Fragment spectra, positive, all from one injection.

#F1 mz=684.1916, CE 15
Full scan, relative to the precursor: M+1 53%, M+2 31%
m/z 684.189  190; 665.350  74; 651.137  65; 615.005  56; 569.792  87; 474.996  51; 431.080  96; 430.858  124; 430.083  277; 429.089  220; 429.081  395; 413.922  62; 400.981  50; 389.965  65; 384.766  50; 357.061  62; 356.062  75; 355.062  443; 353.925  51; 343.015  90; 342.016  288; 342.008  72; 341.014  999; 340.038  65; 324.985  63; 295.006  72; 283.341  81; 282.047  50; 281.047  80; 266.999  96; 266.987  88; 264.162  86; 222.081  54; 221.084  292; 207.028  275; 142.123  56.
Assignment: Candidate ion formulas, none certain: C33H34NO15+ 0.17. Elutes at 4.8 min.

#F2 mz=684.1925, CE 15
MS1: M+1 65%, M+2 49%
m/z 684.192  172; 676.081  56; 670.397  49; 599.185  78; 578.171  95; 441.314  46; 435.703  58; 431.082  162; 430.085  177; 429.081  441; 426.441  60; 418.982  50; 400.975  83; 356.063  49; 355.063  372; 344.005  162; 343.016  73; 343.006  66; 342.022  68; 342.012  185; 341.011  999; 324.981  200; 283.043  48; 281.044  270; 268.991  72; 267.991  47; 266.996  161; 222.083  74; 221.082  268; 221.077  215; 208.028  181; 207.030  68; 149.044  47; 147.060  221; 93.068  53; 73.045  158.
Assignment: Reads as siloxane background ion. A better scan would help confirm this. Estimated probability 0.89. Elutes at 4.6 min.

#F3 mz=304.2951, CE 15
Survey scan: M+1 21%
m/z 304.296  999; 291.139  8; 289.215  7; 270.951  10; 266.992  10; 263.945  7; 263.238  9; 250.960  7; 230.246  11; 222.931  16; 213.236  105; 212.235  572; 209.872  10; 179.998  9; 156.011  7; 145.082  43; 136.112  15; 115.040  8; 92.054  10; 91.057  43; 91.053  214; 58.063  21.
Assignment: Candidate ion formulas, none certain: C16H38N3O2+ 0.29. Elutes at 4.7 min.

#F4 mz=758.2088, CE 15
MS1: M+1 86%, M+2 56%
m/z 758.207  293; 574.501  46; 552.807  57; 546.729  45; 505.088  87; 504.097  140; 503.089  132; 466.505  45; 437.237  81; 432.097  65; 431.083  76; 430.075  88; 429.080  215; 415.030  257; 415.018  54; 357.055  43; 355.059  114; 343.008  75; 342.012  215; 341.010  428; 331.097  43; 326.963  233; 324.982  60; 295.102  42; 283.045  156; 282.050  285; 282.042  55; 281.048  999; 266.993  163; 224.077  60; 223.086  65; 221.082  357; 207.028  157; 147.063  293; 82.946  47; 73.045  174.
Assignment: Reads as siloxane background ion. Estimated probability 0.95. Elutes at 4.7 min.

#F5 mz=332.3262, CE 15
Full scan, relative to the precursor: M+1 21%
m/z 332.326  999 = C23H42N+ precursor; 241.268  80; 240.265  475 = C16H34N+ loss of C7H8; 92.056  19; 91.053  226 = C7H7+; 58.064  7.
Assignment: Likely Benzyl-dimethyl-tetradecylammonium, CCCCCCCCCCCCCC[N+](C)(C)Cc1ccccc1 or a close isomer (C23H42N, [M]+). Likely class: Benzene and substituted derivatives. A better scan would help confirm this. Estimated probability 0.90. Elutes at 4.7 min.
Candidates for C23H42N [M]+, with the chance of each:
- Benzyl-dimethyl-tetradecylammonium, CCCCCCCCCCCCCC[N+](C)(C)Cc1ccccc1 (0.90)
- none of these (0.10)

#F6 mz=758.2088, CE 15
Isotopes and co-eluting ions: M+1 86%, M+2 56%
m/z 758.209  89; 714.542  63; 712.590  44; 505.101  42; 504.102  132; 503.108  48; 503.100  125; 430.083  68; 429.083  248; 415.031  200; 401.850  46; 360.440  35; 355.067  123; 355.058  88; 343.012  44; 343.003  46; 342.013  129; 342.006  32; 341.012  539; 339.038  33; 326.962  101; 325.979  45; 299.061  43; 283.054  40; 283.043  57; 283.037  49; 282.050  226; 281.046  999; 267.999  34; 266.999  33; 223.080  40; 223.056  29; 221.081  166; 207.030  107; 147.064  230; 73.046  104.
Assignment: Candidate ion formulas, none certain: C39H36NO15+ 0.13. Elutes at 4.7 min.

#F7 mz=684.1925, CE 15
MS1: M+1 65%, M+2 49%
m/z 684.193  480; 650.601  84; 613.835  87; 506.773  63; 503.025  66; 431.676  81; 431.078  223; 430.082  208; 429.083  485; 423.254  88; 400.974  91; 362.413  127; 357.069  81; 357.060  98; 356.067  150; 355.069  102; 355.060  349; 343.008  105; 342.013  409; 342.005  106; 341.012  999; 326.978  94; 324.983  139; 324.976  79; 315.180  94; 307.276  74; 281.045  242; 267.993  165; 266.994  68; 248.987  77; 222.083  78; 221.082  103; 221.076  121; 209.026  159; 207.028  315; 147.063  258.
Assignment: Reads as siloxane background ion. A better scan would help confirm this. Estimated probability 0.89. Elutes at 4.6 min.

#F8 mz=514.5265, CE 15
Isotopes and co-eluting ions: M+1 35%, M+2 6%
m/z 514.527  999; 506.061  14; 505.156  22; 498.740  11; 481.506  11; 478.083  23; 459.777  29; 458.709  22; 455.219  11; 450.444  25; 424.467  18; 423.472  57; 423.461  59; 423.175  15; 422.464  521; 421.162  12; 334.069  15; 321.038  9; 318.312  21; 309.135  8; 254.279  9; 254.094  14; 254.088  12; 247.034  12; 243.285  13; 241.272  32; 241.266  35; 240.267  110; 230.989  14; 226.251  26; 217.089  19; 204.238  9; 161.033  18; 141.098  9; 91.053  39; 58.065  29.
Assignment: Losses from the precursor: C3H9NO2 to 423.461. Elutes at 4.7 min.

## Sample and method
Instrument: Waters SYNAPT G2-S
